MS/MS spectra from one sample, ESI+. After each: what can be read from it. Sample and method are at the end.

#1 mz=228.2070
95.0860 14 C7H11+ (loss of C5H15N3O)
105.0338 97 C7H5O+ (loss of C5H21N3)
149.0597 52
156.1382 100 C9H18NO+ (loss of C3H8N2)
157.1418 14
163.0276 21
183.1490 100 C10H19N2O+ (loss of C2H7N)
184.1551 12
197.0121 24
207.0539 13
Assignment: Ion formula probably C12H26N3O+. This scan alone may not settle the call. tR 2.9 min.

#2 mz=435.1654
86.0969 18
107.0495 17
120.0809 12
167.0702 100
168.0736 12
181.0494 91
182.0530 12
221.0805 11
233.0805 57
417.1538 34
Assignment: Neutral losses: H2O to 417.1538. By mass alone: 120.0809 C8H10N+, 107.0495 C7H7O+, 86.0969 C5H12N+. Possible markers: 86.0969 (leucine or isoleucine immonium). tR 2.5 min.

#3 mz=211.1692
95.0859 31 C7H11+ (loss of C6H12O2)
107.0858 23 C8H11+ (loss of C5H12O2)
109.1014 100 C8H13+ (loss of C5H10O2)
119.0857 27
133.1012 24 C10H13+ (loss of C3H10O2)
135.1168 87 C10H15+ (loss of C3H8O2)
137.0960 19 C9H13O+ (loss of C4H10O)
167.0701 54
175.1480 29 C13H19+ (loss of 2 H2O)
193.1586 26 C13H21O+ (loss of H2O)
Assignment: C13H23O2+; most likely C13H22O2 as [M+H]+. No structure assigned. tR 2.7 min.

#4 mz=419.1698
167.0701 47 C9H11O3+
173.0596 22 C11H9O2+
205.0857 30 C12H13O3+
217.0857 26 C13H13O3+
247.0963 13 C14H15O4+ (loss of C8H12O4)
315.0858 60 C17H15O6+ (loss of C5H12O2)
316.0894 13
330.1094 100 C18H18O6+•
331.1131 29
383.1484 14 C22H23O6+ (loss of 2 H2O)
Assignment: Likely syringaresinol, COc1cc(C2OCC3C(c4cc(OC)c(O)c(OC)c4)OCC23)cc(OC)c1O or a close isomer (C22H26O8, [M+H]+). tR 2.7 min.
Possible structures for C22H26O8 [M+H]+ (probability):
  syringaresinol, COc1cc(C2OCC3C(c4cc(OC)c(O)c(OC)c4)OCC23)cc(OC)c1O, p=0.44
  something else, p=0.56

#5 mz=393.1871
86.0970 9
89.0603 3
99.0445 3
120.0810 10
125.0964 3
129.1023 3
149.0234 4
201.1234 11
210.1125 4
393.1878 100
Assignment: By mass alone: 129.1023 C6H13N2O+, 125.0964 C8H13O+, 120.0810 C8H10N+, 99.0445 C5H7O2+, 89.0603 C4H9O2+, 86.0970 C5H12N+. Possible markers: 120.0810 (phenylalanine immonium), 89.0603 (polyethylene glycol unit), 86.0970 (leucine or isoleucine immonium). Tentative formulas, best first: C16H29N2O9+ 0.43. tR 2.6 min.

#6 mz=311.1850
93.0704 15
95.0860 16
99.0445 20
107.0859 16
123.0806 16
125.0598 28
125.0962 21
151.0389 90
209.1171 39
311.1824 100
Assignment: Tentative formulas, best first: C17H27O5+ 0.69. Assuming C17H27O5+: fragment formulas: 209.1171 C12H17O3+, 151.0389 C8H7O3+, 125.0962 C8H13O+, 125.0598 C7H9O2+, 123.0806 C8H11O+, 107.0859 C8H11+, 99.0445 C5H7O2+, 95.0860 C7H11+, 93.0704 C7H9+. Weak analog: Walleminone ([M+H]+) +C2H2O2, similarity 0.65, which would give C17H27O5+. tR 2.9 min.

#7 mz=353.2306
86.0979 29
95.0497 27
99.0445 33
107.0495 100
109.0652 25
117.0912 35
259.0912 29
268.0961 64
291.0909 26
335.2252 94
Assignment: By mass alone: 117.0912 C6H13O2+, 109.0652 C7H9O+, 107.0495 C7H7O+, 99.0445 C5H7O2+, 95.0497 C6H7O+. tR 2.8 min.

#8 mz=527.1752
81.0340 2
140.0467 3
153.0545 6 C8H9O3+
155.0702 4 C8H11O3+
181.0494 100 C9H9O4+
182.0528 12
185.0806 14 C9H13O4+
199.0600 7 C9H11O5+
325.0914 6 C15H17O8+
343.1022 2
Assignment: Tentatively COc1cc(C(=O)OCC2OC(Oc3cc(OC)c(OC)c(OC)c3)C(O)C(O)C2O)cc(OC)c1O or a related isomer (C24H30O13, [M+H]+). Class: Tannins. tR 2.9 min.
Possible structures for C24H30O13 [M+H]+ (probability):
  COc1cc(C(=O)OCC2OC(Oc3cc(OC)c(OC)c(OC)c3)C(O)C(O)C2O)cc(OC)c1O, p=0.12
  COc1cc(OC)c(OC2OC(COC(=O)c3cc(OC)c(O)c(OC)c3)C(O)C(O)C2O)c(OC)c1 (in silico), p=0.04
  something else, p=0.84

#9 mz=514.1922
86.0969 4
137.0597 29 C8H9O2+
138.0631 3
140.0469 3
155.0702 3
181.0494 100 C9H9O4+
182.0528 12
199.0599 7 C9H11O5+
325.0914 7 C15H17O8+ (loss of C8H15NO4)
343.1022 5 C15H19O9+ (loss of C8H13NO3)
Assignment: Tentatively COc1cc(CO)ccc1OC1OC(COC(=O)c2cc(OC)c(O)c(OC)c2)C(O)C(O)C1O or a related isomer (C23H28O12, [M+NH4]+). Class: Tannins. tR 2.5 min.
Possible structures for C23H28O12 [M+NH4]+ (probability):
  COc1cc(CO)ccc1OC1OC(COC(=O)c2cc(OC)c(O)c(OC)c2)C(O)C(O)C1O, p=0.58
  something else, p=0.42

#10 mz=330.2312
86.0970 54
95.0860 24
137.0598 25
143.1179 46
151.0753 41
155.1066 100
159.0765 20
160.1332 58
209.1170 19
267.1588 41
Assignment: By mass alone: 95.0860 C7H11+, 86.0970 C5H12N+. Possible markers: 86.0970 (leucine or isoleucine immonium). tR 2.8 min.

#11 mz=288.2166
84.0450 13
86.0970 13
99.0455 12
137.0961 17 C9H13O+ (loss of C6H17NO3)
147.1168 12 C11H15+ (loss of C4H15NO4)
189.1302 13
207.1378 76 C13H19O2+ (loss of C2H11NO2)
208.1414 12
225.1483 100 C13H21O3+ (loss of C2H9NO)
226.1554 19
Assignment: C15H30NO4+; most likely C15H26O4 as [M+NH4]+. No structure assigned. tR 2.8 min.

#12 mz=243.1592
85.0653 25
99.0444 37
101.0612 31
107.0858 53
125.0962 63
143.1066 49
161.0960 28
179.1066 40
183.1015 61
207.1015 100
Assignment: By mass alone: 125.0962 C8H13O+, 107.0858 C8H11+, 99.0444 C5H7O2+, 85.0653 C5H9O+. tR 2.5 min.

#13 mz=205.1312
105.0703 2
119.0858 2
137.0961 2
147.0809 2
149.0961 5 C10H13O+ (loss of H5N2Na)
161.0956 3
178.1201 67 C9H17NNaO+ (loss of HCN)
179.1235 8
196.1308 2
205.1311 100 precursor
Assignment: Ion formula probably C10H18N2NaO+. tR 2.9 min.

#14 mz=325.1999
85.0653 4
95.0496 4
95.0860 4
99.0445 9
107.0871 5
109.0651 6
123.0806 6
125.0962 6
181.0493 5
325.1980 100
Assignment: By mass alone: 125.0962 C8H13O+, 123.0806 C8H11O+, 109.0651 C7H9O+, 99.0445 C5H7O2+, 95.0860 C7H11+, 95.0496 C6H7O+, 85.0653 C5H9O+. Tentative formulas, best first: C18H29O5+ 0.20. tR 2.8 min.

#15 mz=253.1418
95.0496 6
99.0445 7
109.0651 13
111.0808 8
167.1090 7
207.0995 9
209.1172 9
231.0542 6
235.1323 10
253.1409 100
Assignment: Neutral losses: H2O to 235.1323, C2H6O to 207.0995. By mass alone: 111.0808 C7H11O+, 99.0445 C5H7O2+. tR 2.7 min.

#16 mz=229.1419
81.0705 13 C6H9+ (loss of C6H12O4)
95.0860 37 C7H11+ (loss of C5H10O4)
97.1017 13 C7H13+ (loss of C5H8O4)
109.1015 100 C8H13+ (loss of C4H8O4)
123.0807 14 C8H11O+ (loss of C4H10O3)
140.1070 51
173.1173 31 C9H17O3+ (loss of C3H4O)
184.1696 14
186.1489 53
229.1430 49 precursor
Assignment: Ion formula probably C12H21O4+. tR 2.9 min.

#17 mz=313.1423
98.9846 12
111.0444 14 C6H7O2+
139.0155 71
149.0598 16 C9H9O2+ (loss of C10H12O2)
151.0390 100 C8H7O3+ (loss of C11H14O)
152.0424 11
197.0574 31
211.0753 14 C14H11O2+ (loss of C5H10O2)
237.0908 16 C16H13O2+ (loss of C3H8O2)
277.1220 19 C19H17O2+ (loss of 2 H2O)
Assignment: C19H21O4+; most likely C19H20O4 as [M+H]+. No structure assigned. This scan alone may not settle the call. tR 2.6 min.

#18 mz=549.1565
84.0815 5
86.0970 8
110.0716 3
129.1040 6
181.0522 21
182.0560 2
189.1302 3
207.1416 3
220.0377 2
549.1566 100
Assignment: By mass alone: 86.0970 C5H12N+, 84.0815 C5H10N+. Possible markers: 86.0970 (leucine or isoleucine immonium), 84.0815 (lysine or pipecolate immonium). tR 2.9 min.

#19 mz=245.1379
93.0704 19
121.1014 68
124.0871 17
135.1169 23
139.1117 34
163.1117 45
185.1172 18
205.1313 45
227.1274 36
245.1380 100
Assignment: Neutral losses: H2O to 227.1274, C2H4O2 to 185.1172. By mass alone: 135.1169 C10H15+, 121.1014 C9H13+, 93.0704 C7H9+. tR 2.9 min.

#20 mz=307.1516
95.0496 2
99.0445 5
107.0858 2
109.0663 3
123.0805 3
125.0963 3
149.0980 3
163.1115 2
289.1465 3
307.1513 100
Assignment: By mass alone: 125.0963 C8H13O+, 107.0858 C8H11+, 99.0445 C5H7O2+, 95.0496 C6H7O+. tR 2.7 min.

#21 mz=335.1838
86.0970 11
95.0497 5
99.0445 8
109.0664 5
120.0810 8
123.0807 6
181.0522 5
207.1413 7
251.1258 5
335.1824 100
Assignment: By mass alone: 123.0807 C8H11O+, 120.0810 C8H10N+, 99.0445 C5H7O2+, 95.0497 C6H7O+, 86.0970 C5H12N+. Possible markers: 120.0810 (phenylalanine immonium), 86.0970 (leucine or isoleucine immonium). tR 2.9 min.

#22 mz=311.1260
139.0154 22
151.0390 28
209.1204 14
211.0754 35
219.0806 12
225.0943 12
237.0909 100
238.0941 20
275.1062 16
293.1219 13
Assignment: Neutral losses: 2 H2O to 275.1062. tR 2.8 min.

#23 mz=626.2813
89.0602 19 C4H9O2+
107.0495 100 C7H7O+
115.0393 12 C5H7O3+
133.0649 68 C9H9O+
133.0858 12 C6H13O3+
149.0597 12 C9H9O2+
177.0909 14 C11H13O2+
191.1065 15 C12H15O2+
297.1484 34 C19H21O3+
315.1589 18 C19H23O4+
Assignment: Tentatively O=C(CCc1ccc(O)cc1)CC(CCc1ccc(O)cc1)OC1OCC(O)C(OC2OC(CO)C(O)C(O)C2O)C1O or a related isomer (C30H40O13, [M+NH4]+). tR 2.8 min.
Possible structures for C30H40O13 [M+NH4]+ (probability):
  O=C(CCc1ccc(O)cc1)CC(CCc1ccc(O)cc1)OC1OC(CO)C(O)C(O)C1OC1OCC(O)(CO)C1O, p=0.05
  O=C(CCc1ccc(O)cc1)CC(CCc1ccc(O)cc1)OC1OC(COC2OC(CO)C(O)C2O)C(O)C(O)C1O, p=0.04
  O=C(CCc1ccc(O)cc1)CC(CCc1ccc(O)cc1)OC1OC(COC2OCC(O)(CO)C2O)C(O)C(O)C1O, p=0.04
  O=C(CCc1ccc(O)cc1)CC(CCc1ccc(O)cc1)OC1OCC(O)C(OC2OC(CO)C(O)C(O)C2O)C1O, p=0.03
  something else, p=0.84

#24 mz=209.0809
109.1014 62 C8H13+ (loss of C3O4)
121.0649 33 C8H9O+ (loss of C3H4O3)
133.1011 25
135.1167 56
145.0283 37 C9H5O2+ (loss of C2H8O2)
149.0596 50 C9H9O2+ (loss of C2H4O2)
167.0701 32 C9H11O3+ (loss of C2H2O)
177.0544 100 C10H9O3+ (loss of CH4O)
191.0700 54 C11H11O3+ (loss of H2O)
209.0806 72 precursor
Assignment: [M+H]+ of C11H12O4; best candidate, uncertain: Sinapaldehyde, COc1cc(C=CC=O)cc(OC)c1O. tR 2.8 min.
Possible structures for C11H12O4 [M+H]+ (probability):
  Sinapaldehyde, COc1cc(C=CC=O)cc(OC)c1O, p=0.53
  something else, p=0.47

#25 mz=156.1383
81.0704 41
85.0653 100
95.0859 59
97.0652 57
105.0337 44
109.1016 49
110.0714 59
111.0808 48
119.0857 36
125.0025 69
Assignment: Composition C9H18NO+; not identified further. tR 2.9 min.

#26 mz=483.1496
137.0597 6 C8H9O2+
140.0467 4
151.0389 15 C8H7O3+
153.1294 6
181.0495 100 C9H9O4+
182.0528 11
199.0630 4
203.0700 3
231.0651 9 C13H11O4+
325.0921 3
Assignment: Tentatively 4-Hydroxy-2-methoxyphenol 1-O-(6-O-syringoyl)glucoside, COc1cc(O)ccc1OC1OC(COC(=O)c2cc(OC)c(O)c(OC)c2)C(O)C(O)C1O or a related isomer (C22H26O12, [M+H]+). tR 2.5 min.
Possible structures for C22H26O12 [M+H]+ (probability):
  COc1cc(OC2OC(COC(=O)c3cc(OC)c(O)c(OC)c3)C(O)C(O)C2O)ccc1O, p=0.13
  4-Hydroxy-2-methoxyphenol 1-O-(6-O-syringoyl)glucoside, COc1cc(O)ccc1OC1OC(COC(=O)c2cc(OC)c(O)c(OC)c2)C(O)C(O)C1O, p=0.07
  something else, p=0.80

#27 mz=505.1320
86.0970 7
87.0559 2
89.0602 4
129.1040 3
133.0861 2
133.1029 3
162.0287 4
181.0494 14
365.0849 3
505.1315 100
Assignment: By mass alone: 133.0861 C6H13O3+, 89.0602 C4H9O2+, 87.0559 C3H7N2O+, 86.0970 C5H12N+. Possible markers: 133.0861 (polyethylene glycol unit), 89.0602 (polyethylene glycol unit). tR 2.5 min.

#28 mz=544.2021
140.0467 2
153.0546 5 C8H9O3+
155.0702 4
181.0494 100 C9H9O4+
182.0528 11
185.0807 19 C9H13O4+
186.0841 2
199.0599 9 C9H11O5+
325.0915 6 C15H17O8+
343.1021 4 C15H19O9+
Assignment: Tentatively COc1cc(C(=O)OCC2OC(Oc3cc(OC)c(OC)c(OC)c3)C(O)C(O)C2O)cc(OC)c1O or a related isomer (C24H30O13, [M+NH4]+). Class: Tannins. tR 2.9 min.
Possible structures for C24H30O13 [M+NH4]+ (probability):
  COc1cc(C(=O)OCC2OC(Oc3cc(OC)c(OC)c(OC)c3)C(O)C(O)C2O)cc(OC)c1O, p=0.38
  something else, p=0.62

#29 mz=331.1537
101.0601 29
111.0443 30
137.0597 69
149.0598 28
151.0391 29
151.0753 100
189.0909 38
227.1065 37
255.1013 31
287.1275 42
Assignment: By mass alone: 111.0443 C6H7O2+, 101.0601 C5H9O2+. tR 2.5 min.

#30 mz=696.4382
87.0446 16 C4H7O2+
89.0602 100 C4H9O2+ (*CCOCCO)
90.0635 5
131.0704 5 C6H11O3+
133.0860 67 C6H13O3+ (*CCOCCOCCO)
134.0894 5
175.0964 4
177.1121 19 C8H17O4+ (*CCOCCOCCOCCO)
181.0493 3
221.1386 3
Assignment: [M+NH4]+ of C30H62O16, probably HO-PEG15-OH, OCCOCCOCCOCCOCCOCCOCCOCCOCCOCCOCCOCCOCCOCCOCCO. Class: Organooxygen compounds. tR 2.6 min.
Possible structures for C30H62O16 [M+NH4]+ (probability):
  HO-PEG15-OH, OCCOCCOCCOCCOCCOCCOCCOCCOCCOCCOCCOCCOCCOCCOCCO, p=0.88
  something else, p=0.12

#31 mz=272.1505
86.0970 2 C5H12N+ (loss of C9H6N4O)
109.0652 2 C7H9O+ (loss of C7H9N5)
125.0963 2 C8H13O+ (loss of C6H5N5)
130.0516 2
173.0696 10 C8H7N5+•
174.0774 10 C8H8N5+ (loss of C6H10O)
219.1046 2
245.0695 2
251.0868 2
272.1503 100 precursor
Assignment: [M+H]+ of C14H17N5O; best candidate, uncertain: 1,N6-4-Oxo-(2E)-nonenal-adenine, CCCCCC(=O)Cc1cnc2c3[nH]cnc3ncn12. tR 2.8 min.
Possible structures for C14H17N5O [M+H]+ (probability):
  1,N6-4-Oxo-(2E)-nonenal-adenine, CCCCCC(=O)Cc1cnc2c3[nH]cnc3ncn12, p=0.62
  something else, p=0.38

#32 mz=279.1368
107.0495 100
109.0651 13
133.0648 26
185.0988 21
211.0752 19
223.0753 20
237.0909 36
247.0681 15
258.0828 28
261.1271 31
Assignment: Neutral losses: H2O to 261.1271, C3H6 to 237.0909, C4H8 to 223.0753, C5H8 to 211.0752. Tentative formulas, best first: C11H23N2O4S+ 0.52; C19H19O2+ 0.44. The first would be C11H22N2O4S as [M+H]+. Assuming C11H23N2O4S+: fragments: 261.1271 C11H21N2O3S+, 237.0909 C8H17N2O4S+, 223.0753 C7H15N2O4S+, 211.0752 C6H15N2O4S+, 185.0988 C10H17OS+, 133.0648 C9H9O+, 109.0651 C7H9O+, 107.0495 C7H7O+. tR 2.9 min.

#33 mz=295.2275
95.0860 18 C7H11+
99.0445 29 C5H7O2+ (loss of C13H24O)
99.0809 24 C6H11O+ (loss of C12H20O2)
107.0495 48 C7H7O+ (loss of C11H24O2)
125.0962 17 C8H13O+ (loss of C10H18O2)
133.0648 100 C9H9O+ (loss of C9H22O2)
173.1324 19
181.0625 24
237.0909 34
279.1370 31
Assignment: C18H31O3+; most likely C18H30O3 as [M+H]+. No structure assigned. tR 2.9 min.

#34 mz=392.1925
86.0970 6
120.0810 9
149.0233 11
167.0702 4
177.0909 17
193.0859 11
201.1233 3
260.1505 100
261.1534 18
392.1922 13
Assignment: Probably not a sample metabolite as such: magnesium adduct ion, MgC16H33N2O5Cl+. tR 2.5 min.

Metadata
Listed for the study as a whole: Homo sapiens, environmental samples
Mass spectrometer: Orbitrap (Q-Exactive)
Study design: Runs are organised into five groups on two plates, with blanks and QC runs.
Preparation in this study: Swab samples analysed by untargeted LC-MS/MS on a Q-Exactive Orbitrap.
Material: swab
